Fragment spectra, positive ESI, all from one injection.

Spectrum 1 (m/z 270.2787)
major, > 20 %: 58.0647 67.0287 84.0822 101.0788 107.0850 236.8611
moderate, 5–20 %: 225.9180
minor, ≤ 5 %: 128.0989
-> Composition C17H36NO+; not identified further. This scan alone may not settle the call. tR 803 s.

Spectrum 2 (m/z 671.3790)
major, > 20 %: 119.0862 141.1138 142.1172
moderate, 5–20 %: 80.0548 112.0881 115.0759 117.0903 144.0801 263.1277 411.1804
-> By mass alone: 144.0801 C10H10N+, 119.0862 C9H11+, 115.0759 C6H11O2+. tR 796 s.

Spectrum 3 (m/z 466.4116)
major, > 20 %: 57.0699 [C4H9+] 71.0852 [C5H11+] 79.0525 89.0592 166.0076 171.0971
moderate, 5–20 %: 83.0495 [C5H7O+] 274.1552
-> Best ion formula, uncertain: C25H56NO6+. This scan alone may not settle the call. tR 801 s.
Structure candidates for C25H52O6 [M+NH4]+, most likely first: 0.12 CCCCCCCCCCCCCCCOCCOCCOCCOCCOCCO | 0.88 not listed

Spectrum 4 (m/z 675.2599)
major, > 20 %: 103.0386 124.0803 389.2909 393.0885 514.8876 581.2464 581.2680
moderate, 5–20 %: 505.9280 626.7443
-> Best ion formula, uncertain: C33H50KO8P2+. Another ion of the same compound would help confirm this. tR 812 s.

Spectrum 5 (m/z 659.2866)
major, > 20 %: 81.0705 [C6H9+] 134.0870 157.0990 200.1174 [C12H17NaO+•] 226.1544
moderate, 5–20 %: 195.1175 [C15H15+] 330.8476 542.5218
minor, ≤ 5 %: 529.1985
-> C33H50NaO8P2+; most likely C33H50O8P2 as [M+Na]+. No structure assigned. Another ion of the same compound would help confirm this. tR 811 s.

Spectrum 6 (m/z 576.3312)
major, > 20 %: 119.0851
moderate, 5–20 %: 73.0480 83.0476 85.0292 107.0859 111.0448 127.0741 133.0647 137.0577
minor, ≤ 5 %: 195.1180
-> By mass alone: 119.0851 C9H11+, 111.0448 C6H7O2+, 107.0859 C8H11+, 85.0292 C4H5O2+. tR 794 s.

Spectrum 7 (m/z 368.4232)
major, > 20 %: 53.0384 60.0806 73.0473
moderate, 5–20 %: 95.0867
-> Best ion formula, uncertain: C25H54N+. This scan alone may not settle the call. tR 806 s.

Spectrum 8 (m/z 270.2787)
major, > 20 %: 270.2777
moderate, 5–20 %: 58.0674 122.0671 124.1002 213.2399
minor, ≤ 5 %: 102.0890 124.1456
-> Composition C17H36NO+; not identified further. This scan alone may not settle the call. tR 803 s.

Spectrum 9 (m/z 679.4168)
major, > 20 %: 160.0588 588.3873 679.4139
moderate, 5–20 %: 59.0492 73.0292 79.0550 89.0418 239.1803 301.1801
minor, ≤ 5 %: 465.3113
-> Composition C39H60NaO8+; not identified further. Another ion of the same compound would help confirm this. tR 794 s.

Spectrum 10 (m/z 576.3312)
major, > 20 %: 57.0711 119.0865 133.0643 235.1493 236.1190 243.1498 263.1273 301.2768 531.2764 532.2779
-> No annotation. tR 799 s.

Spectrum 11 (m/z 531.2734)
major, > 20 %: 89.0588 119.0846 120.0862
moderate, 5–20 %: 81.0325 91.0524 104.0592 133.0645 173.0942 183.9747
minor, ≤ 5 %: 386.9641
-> By mass alone: 119.0846 C9H11+, 89.0588 C4H9O2+. tR 801 s.

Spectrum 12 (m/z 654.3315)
major, > 20 %: 57.0704 [C4H9+] 337.0240 393.0863 [C15H23O8P2+] 525.1815 [C25H35O8P2+] 581.2440 [C29H43O8P2+ (loss of C4H11N)] 582.2474
moderate, 5–20 %: 147.1170 [C11H15+] 469.1160 [C21H27O8P2+] 526.1837 583.2507
-> Best ion formula, uncertain: C33H54NO8P2+. This scan alone may not settle the call. tR 811 s.
Structure candidates for C33H50O8P2 [M+NH4]+, most likely first: 0.26 CC(C)(C)c1ccc(OP2(=O)OCC3(CO2)COP(=O)(Oc2ccc(C(C)(C)C)cc2C(C)(C)C)OC3)c(C(C)(C)C)c1 | 0.74 not listed

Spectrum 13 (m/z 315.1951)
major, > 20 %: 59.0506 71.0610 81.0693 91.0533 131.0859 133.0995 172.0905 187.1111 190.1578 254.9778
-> By mass alone: 131.0859 C10H11+, 91.0533 C7H7+, 81.0693 C6H9+, 71.0610 C3H7N2+. tR 806 s.

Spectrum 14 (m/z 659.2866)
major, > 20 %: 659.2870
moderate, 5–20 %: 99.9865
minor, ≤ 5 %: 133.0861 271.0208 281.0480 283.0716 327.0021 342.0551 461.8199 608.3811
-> Best ion formula, uncertain: C33H50NaO8P2+. Another ion of the same compound would help confirm this. tR 809 s.

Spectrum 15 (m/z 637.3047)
major, > 20 %: 581.2445 [C29H43O8P2+ (loss of C4H8)] 582.2466 637.3062 [C33H51O8P2+ (precursor)]
moderate, 5–20 %: 59.0494 [C3H7O+] 525.1795 [C25H35O8P2+]
minor, ≤ 5 %: 89.0591 117.0920 175.1325 [C9H19O3+] 262.9233 393.0868 [C15H23O8P2+]
-> C33H51O8P2+; most likely C33H50O8P2 as [M+H]+. No structure assigned. This scan alone may not settle the call. tR 809 s.
Structure candidates for C33H50O8P2 [M+H]+, most likely first: 0.35 CC(C)(C)c1ccc(OP2(=O)OCC3(CO2)COP(=O)(Oc2ccc(C(C)(C)C)cc2C(C)(C)C)OC3)c(C(C)(C)C)c1 | 0.65 not listed

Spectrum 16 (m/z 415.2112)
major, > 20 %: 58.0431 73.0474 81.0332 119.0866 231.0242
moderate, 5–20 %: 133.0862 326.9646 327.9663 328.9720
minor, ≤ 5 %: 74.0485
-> Best ion formula, uncertain: C24H31O6+. Some main peaks are unassigned, so the spectrum may be mixed. tR 804 s.

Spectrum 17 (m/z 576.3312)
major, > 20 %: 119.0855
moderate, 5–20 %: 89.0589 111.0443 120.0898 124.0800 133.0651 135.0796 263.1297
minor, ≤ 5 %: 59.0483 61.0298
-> By mass alone: 119.0855 C9H11+, 111.0443 C6H7O2+, 89.0589 C4H9O2+. tR 794 s.

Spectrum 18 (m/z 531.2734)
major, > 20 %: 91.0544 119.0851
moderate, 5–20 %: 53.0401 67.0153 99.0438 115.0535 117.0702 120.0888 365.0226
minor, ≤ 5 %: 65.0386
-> By mass alone: 119.0851 C9H11+, 117.0702 C9H9+, 115.0535 C9H7+, 91.0544 C7H7+. Tentative formulas, best first: C25H43N2O8S+ (score 0.08, explains 82%). tR 792 s.

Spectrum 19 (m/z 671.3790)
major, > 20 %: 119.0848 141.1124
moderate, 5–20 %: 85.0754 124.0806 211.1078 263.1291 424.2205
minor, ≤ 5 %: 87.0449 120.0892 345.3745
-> By mass alone: 119.0848 C9H11+, 85.0754 C4H9N2+. tR 798 s.

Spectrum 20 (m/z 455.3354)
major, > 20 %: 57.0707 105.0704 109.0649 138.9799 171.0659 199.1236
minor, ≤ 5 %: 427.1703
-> By mass alone: 109.0649 C7H9O+, 105.0704 C8H9+, 57.0707 C4H9+. tR 793 s.

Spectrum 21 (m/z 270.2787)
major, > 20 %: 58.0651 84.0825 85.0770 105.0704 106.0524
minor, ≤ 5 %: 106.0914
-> Composition C17H36NO+; not identified further. This scan alone may not settle the call. Some main peaks are unassigned, so the spectrum may be mixed. tR 805 s.

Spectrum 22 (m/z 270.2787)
major, > 20 %: 57.0709 58.0652 [C3H8N+] 72.0814 [C4H10N+] 84.0798 [C5H10N+] 91.0552 144.0841 161.0809 228.1340
moderate, 5–20 %: 192.9449
-> Best ion formula, uncertain: C17H36NO+. tR 810 s.

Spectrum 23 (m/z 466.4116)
major, > 20 %: 55.0542 [C4H7+] 57.0698 [C4H9+] 71.0847 [C5H11+] 271.0572
moderate, 5–20 %: 85.1013 [C6H13+] 89.0601 180.0655 180.9805 352.2956
minor, ≤ 5 %: 117.0248
-> Best ion formula, uncertain: C25H56NO6+. This scan alone may not settle the call. tR 801 s.
Structure candidates for C25H52O6 [M+NH4]+, most likely first: 0.12 CCCCCCCCCCCCCCCOCCOCCOCCOCCOCCO | 0.88 not listed

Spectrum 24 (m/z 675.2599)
major, > 20 %: 124.0033 151.0159 211.0529 221.0358 227.0437 239.0497 337.0214 365.2826 393.0833 [C15H23O8P2+] 525.1797
-> Best ion formula, uncertain: C33H50KO8P2+. Another ion of the same compound would help confirm this. tR 812 s.

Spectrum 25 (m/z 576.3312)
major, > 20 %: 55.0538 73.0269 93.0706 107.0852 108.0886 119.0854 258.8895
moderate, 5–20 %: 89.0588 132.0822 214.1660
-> By mass alone: 119.0854 C9H11+, 107.0852 C8H11+, 93.0706 C7H9+, 89.0588 C4H9O2+, 55.0538 C4H7+. tR 799 s.

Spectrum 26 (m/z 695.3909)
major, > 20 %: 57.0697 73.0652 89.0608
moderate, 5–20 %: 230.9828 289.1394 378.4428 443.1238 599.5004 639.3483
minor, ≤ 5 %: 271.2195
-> Best ion formula, uncertain: C39H60KO8+. Another ion of the same compound would help confirm this. tR 794 s.

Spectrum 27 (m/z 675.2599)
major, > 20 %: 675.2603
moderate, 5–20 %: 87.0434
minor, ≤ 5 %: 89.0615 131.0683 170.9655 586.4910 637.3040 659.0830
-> Best ion formula, uncertain: C33H50KO8P2+. Another ion of the same compound would help confirm this. tR 810 s.

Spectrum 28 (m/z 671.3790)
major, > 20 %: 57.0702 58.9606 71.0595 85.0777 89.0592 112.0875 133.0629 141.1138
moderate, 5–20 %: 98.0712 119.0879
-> By mass alone: 89.0592 C4H9O2+, 71.0595 C3H7N2+, 57.0702 C4H9+. tR 796 s.

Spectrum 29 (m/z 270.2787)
major, > 20 %: 58.0649 [C3H8N+] 95.0844 [C7H11+] 146.0935 193.0978 198.0987
moderate, 5–20 %: 57.0695 [C4H9+] 127.0147 148.0860
minor, ≤ 5 %: 225.1295
-> Best ion formula, uncertain: C17H36NO+. tR 808 s.

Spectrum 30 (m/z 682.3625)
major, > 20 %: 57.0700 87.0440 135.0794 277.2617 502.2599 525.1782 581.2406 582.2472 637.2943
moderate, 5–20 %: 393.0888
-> By mass alone: 87.0440 C4H7O2+, 57.0700 C4H9+. tR 809 s.

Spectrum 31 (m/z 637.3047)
major, > 20 %: 57.0702 [C4H9+] 83.0486 [C5H7O+] 141.0687 [C11H9+] 147.1159 [C11H15+] 175.0172 337.0214
moderate, 5–20 %: 59.0492 [C3H7O+] 148.1176 227.0470 [C10H12O4P+] 239.0475
-> C33H51O8P2+; most likely C33H50O8P2 as [M+H]+. No structure assigned. This scan alone may not settle the call. tR 809 s.
Structure candidates for C33H50O8P2 [M+H]+, most likely first: 0.35 CC(C)(C)c1ccc(OP2(=O)OCC3(CO2)COP(=O)(Oc2ccc(C(C)(C)C)cc2C(C)(C)C)OC3)c(C(C)(C)C)c1 | 0.65 not listed

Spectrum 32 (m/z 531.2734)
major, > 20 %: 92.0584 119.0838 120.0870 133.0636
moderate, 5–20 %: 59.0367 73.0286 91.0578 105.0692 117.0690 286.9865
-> By mass alone: 117.0690 C9H9+, 105.0692 C8H9+, 73.0286 C3H5O2+. tR 801 s.

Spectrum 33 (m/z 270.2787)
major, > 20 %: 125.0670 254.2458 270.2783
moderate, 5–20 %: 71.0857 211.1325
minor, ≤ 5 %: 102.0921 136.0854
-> Best ion formula, uncertain: C17H36NO+. This scan alone may not settle the call. tR 810 s.

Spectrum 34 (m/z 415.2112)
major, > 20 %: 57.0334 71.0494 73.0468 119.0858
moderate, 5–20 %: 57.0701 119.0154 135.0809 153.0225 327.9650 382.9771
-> Best ion formula, uncertain: C24H31O6+. Some main peaks are unassigned, so the spectrum may be mixed. tR 804 s.

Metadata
MS platform: 6545 Q-TOF LC/MS
Run type: blank
Data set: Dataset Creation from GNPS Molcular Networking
